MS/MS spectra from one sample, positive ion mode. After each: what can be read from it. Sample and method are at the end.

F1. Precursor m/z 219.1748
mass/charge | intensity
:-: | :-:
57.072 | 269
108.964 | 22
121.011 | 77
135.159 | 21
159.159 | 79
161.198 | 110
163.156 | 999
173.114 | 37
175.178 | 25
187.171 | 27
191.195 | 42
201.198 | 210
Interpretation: Composition C15H23O+; not identified further. A better scan would help confirm this. Retention 747 s.

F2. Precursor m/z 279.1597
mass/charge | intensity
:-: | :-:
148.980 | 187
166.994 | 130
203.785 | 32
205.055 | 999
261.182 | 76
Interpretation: Composition C16H23O4+; not identified further. A better scan would help confirm this. Some main peaks are unassigned, so the spectrum may be mixed. Retention 718 s.

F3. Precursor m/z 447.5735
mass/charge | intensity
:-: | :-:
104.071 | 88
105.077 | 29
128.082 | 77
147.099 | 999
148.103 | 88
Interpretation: Small ions: 128.082 C5H10N3O+, 104.071 C4H10NO2+. Retention 700 s.

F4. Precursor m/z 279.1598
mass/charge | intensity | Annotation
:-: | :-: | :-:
109.102 | 21 | 
149.024 | 999 | C8H5O3+
279.157 | 99 | precursor
Interpretation: [M+H]+ of C16H22O4; a weak lead is Dibutyl phthalate, CCCCOC(=O)c1ccccc1C(=O)OCCCC or something close to it. Likely class: Benzene and substituted derivatives. Retention 759 s.
Candidates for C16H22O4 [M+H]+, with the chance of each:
  Dibutyl phthalate, CCCCOC(=O)c1ccccc1C(=O)OCCCC, p=0.52
  Diisobutyl phthalate, CC(C)COC(=O)c1ccccc1C(=O)OCC(C)C, p=0.06
  Octyl hydrogen phthalate, CCCCCCCCOC(=O)c1ccccc1C(=O)O, p=0.04
  not listed, p=0.38

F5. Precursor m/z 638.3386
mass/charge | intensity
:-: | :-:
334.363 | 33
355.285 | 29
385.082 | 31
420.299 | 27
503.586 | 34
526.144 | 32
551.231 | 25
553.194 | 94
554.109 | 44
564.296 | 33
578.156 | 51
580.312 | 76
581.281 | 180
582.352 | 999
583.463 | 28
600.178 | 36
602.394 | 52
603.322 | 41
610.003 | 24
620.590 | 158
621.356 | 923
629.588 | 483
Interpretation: Ion formula probably C33H54NO7P2+. This ion alone may not settle the call. Retention 725 s.

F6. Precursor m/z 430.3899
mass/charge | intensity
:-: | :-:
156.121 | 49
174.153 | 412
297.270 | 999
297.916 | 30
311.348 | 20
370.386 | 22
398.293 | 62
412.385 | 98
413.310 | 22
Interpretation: Composition C25H52NO4+; not identified further. A better scan would help confirm this. Retention 740 s.

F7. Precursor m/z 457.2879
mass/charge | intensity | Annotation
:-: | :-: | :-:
289.100 | 37 | 
345.163 | 566 | C20H26O3P+
401.225 | 999 | C24H34O3P+ loss of C4H8
457.288 | 422 | precursor
Interpretation: Likely formula C28H41O3P ([M+H]+, ion C28H42O3P+). Retention 734 s.
Candidates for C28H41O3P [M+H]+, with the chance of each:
  CC(C)(C)c1cc(C(C)(C)C)c2op(O)oc3c(C(C)(C)C)cc(C(C)(C)C)cc3c2c1, p=0.27
  not listed, p=0.73

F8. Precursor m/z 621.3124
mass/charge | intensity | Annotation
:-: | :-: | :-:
117.010 | 158 | 
147.021 | 19 | C5H8O3P+
147.117 | 18 | C11H15+
189.164 | 6 | 
244.998 | 6 | 
307.110 | 20 | C16H20O4P+
321.030 | 38 | C11H15O7P2+
359.143 | 11 | C20H24O4P+
363.173 | 46 | C20H28O4P+
377.093 | 128 | C15H23O7P2+
397.061 | 11 | C17H19O7P2+
419.236 | 6 | 
433.155 | 19 | C19H31O7P2+
453.124 | 26 | C21H27O7P2+
453.257 | 5 | 
479.176 | 35 | C24H33O6P2+
509.186 | 111 | C25H35O7P2+
535.239 | 70 | C28H41O6P2+ loss of C5H10O
565.249 | 145 | C29H43O7P2+ loss of C4H8
591.302 | 31 | C32H49O6P2+ loss of CH2O
621.312 | 999 | precursor
Interpretation: Likely formula C33H50O7P2 ([M+H]+, ion C33H51O7P2+). A better scan would help confirm this. Retention 767 s.
Candidates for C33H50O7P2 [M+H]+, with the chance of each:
  CC(C)(C)c1ccc(OP2OCC3(CO2)COP(=O)(Oc2ccc(C(C)(C)C)cc2C(C)(C)C)OC3)c(C(C)(C)C)c1, p=0.29
  CC(C)(C)c1ccc(OP2(=O)OCC3(CO2)COP(=O)(c2ccc(C(C)(C)C)cc2C(C)(C)C)OC3)c(C(C)(C)C)c1 (in silico), p=0.03
  not listed, p=0.68

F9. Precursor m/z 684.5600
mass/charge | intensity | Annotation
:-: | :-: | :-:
97.101 | 79 | C7H13+
111.117 | 60 | C8H15+
117.091 | 100 | C6H13O2+
125.133 | 27 | 
131.071 | 42 | C6H11O3+
133.086 | 999 | 
175.097 | 26 | 
177.113 | 363 | 
221.139 | 73 | 
297.315 | 25 | 
327.201 | 20 | 
341.343 | 51 | C22H45O2+
385.370 | 22 | 
415.256 | 42 | C18H39O10+
667.539 | 36 | 
Interpretation: [M+NH4]+ of C36H74O10; a weak lead is CCCCCCCCCCCCCCCCCCOCCOCCOCCOCCOCCOCCOCCOCCOCCO or something close to it. Likely class: Organooxygen compounds. Retention 729 s.
Candidates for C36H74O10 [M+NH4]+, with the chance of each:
  CCCCCCCCCCCCCCCCCCOCCOCCOCCOCCOCCOCCOCCOCCOCCO, p=0.61
  not listed, p=0.39

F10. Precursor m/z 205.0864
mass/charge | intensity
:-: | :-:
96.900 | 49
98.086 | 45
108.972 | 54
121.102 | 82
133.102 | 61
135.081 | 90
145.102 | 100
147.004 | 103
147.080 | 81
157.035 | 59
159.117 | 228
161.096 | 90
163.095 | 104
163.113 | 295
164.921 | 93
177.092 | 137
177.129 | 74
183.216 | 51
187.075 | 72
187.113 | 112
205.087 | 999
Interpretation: Ion formula probably C12H13O3+. Retention 760 s.

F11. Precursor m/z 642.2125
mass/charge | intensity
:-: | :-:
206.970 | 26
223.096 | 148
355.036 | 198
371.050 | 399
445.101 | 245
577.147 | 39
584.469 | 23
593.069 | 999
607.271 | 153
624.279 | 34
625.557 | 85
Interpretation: Likely siloxane background ion. A better scan would help confirm this. Retention 782 s.

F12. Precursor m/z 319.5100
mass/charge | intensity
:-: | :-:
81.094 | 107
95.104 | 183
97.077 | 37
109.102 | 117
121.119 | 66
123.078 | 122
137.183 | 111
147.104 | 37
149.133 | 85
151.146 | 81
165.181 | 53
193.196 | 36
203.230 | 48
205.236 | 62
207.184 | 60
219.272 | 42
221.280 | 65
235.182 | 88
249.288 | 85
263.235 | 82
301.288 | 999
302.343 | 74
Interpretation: Small ions: 109.102 C8H13+. Retention 720 s.

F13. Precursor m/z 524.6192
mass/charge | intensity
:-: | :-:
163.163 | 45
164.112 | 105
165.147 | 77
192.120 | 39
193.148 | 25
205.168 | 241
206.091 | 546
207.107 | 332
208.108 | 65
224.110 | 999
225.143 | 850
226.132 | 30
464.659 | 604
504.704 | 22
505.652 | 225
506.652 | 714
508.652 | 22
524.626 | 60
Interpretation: Likely inorganic or metal-containing ion. A better scan would help confirm this. Retention 712 s.

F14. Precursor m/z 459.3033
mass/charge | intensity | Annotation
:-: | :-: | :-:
235.053 | 34 | 
291.115 | 310 | C16H20O3P+
347.178 | 999 | C20H28O3P+
403.240 | 117 | C24H36O3P+ loss of C4H8
Interpretation: Ion formula probably C28H44O3P+. Likely class: Benzene and substituted derivatives. Retention 770 s.
Candidates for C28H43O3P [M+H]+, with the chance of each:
  bis(2,4-ditert-butylphenyl) hydrogen phosphite, CC(C)(C)c1ccc(OP(O)Oc2ccc(C(C)(C)C)cc2C(C)(C)C)c(C(C)(C)C)c1, p=0.45
  not listed, p=0.55

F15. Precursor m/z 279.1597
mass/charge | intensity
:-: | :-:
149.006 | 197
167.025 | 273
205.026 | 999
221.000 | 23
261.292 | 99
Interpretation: Composition C16H23O4+; not identified further. A better scan would help confirm this. Some main peaks are unassigned, so the spectrum may be mixed. Retention 692 s.

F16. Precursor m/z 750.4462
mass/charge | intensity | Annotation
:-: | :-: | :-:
152.007 | 32 | C3H3N3NaO3+
185.094 | 14 | C11H14NaO+
219.175 | 55 | C15H23O+
241.157 | 17 | C15H22NaO+
314.112 | 176 | C14H17N3NaO4+
370.175 | 70 | C18H25N3NaO4+
479.189 | 7 | 
532.280 | 184 | C29H39N3NaO5+
588.343 | 17 | 
750.447 | 999 | precursor
Interpretation: Likely formula C44H61N3O6 ([M+Na]+, ion C44H61N3NaO6+). Retention 660 s.
Candidates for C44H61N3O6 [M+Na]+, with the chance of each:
  CC(C)(C)c1cc(Cn2c(=O)n(Cc3cc(C(C)(C)C)c(O)c(C(C)(C)C)c3)c(=O)n(Cc3cc(C(C)(C)C)c(O)c(C(C)(C)C)c3)c2=O)ccc1O, p=0.24
  CCCCc1cc(O)ccc1Cn1c(=O)n(Cc2cc(CCCC)c(O)c(CCCC)c2)c(=O)n(Cc2cc(CCCC)c(O)c(CCCC)c2)c1=O, p=0.03
  not listed, p=0.73

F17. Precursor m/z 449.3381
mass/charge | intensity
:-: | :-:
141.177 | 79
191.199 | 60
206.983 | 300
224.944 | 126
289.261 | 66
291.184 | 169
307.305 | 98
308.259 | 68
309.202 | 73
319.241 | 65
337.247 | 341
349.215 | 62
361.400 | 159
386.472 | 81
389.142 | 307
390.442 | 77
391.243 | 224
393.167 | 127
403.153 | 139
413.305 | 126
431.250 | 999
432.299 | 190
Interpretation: Ion formula probably C26H45N2O4+. A better scan would help confirm this. Retention 687 s.

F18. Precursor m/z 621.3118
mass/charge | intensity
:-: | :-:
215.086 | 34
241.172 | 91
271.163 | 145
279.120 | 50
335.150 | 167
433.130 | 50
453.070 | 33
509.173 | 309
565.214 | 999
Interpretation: Composition C33H51O7P2+; not identified further. A better scan would help confirm this. Some main peaks are unassigned, so the spectrum may be mixed. Retention 732 s.

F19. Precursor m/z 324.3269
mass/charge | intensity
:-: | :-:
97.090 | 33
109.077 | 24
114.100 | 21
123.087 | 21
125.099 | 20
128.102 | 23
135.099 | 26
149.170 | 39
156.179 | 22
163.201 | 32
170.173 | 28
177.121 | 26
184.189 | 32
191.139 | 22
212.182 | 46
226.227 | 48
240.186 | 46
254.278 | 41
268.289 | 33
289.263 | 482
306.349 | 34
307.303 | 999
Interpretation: Composition C21H42NO+; not identified further. A better scan would help confirm this. Retention 755 s.

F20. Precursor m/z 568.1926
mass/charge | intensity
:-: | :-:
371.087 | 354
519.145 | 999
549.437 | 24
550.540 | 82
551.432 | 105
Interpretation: Likely siloxane background ion. A better scan would help confirm this. Retention 665 s.

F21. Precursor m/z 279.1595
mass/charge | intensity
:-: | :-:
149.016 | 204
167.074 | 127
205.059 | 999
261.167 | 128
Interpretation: Ion formula probably C16H23O4+. A better scan would help confirm this. Some main peaks are unassigned, so the spectrum may be mixed. Retention 669 s.

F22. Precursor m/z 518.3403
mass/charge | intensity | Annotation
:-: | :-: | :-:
133.083 | 117 | 
156.801 | 52 | 
217.142 | 64 | 
231.974 | 50 | 
250.859 | 70 | 
257.722 | 64 | 
314.096 | 57 | 
333.114 | 59 | 
370.340 | 57 | 
389.188 | 999 | C22H30O4P+
391.098 | 53 | 
431.222 | 56 | 
437.668 | 43 | 
445.252 | 738 | C26H38O4P+ loss of C4H11N
476.867 | 51 | 
501.315 | 329 | C30H46O4P+ loss of NH3
Interpretation: Ion formula probably C30H49NO4P+. This ion alone may not settle the call. Retention 676 s.

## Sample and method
Instrument: LTQ Velos ETD
Preparation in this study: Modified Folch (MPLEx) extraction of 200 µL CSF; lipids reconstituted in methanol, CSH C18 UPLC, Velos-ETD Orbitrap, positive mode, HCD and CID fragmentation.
Method: lipidomics LC-MS/MS positive mode
Run type: pooled QC
Dataset: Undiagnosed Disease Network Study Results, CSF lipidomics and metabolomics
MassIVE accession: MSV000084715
